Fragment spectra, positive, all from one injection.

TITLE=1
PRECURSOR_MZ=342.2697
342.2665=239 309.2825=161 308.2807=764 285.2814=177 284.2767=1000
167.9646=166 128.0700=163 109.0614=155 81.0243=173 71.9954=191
Mass differences fit H2S to 308.2807. tR 4.1 min.

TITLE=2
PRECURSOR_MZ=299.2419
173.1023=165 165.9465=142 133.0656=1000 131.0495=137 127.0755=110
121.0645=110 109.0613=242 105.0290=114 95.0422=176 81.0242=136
No annotation. tR 3.6 min.

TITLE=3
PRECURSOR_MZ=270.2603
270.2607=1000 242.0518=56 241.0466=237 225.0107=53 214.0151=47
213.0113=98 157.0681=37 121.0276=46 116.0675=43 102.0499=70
Unassigned. tR 3.9 min.

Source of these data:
Sample origin: Pseudo-nitzschia multistriata
Acquired on: impact HD
Material: culture supernatant (exometabolome)
Extract: methanol; C18 solid phase extraction
Title: Pseudo-nitzschia multistriata
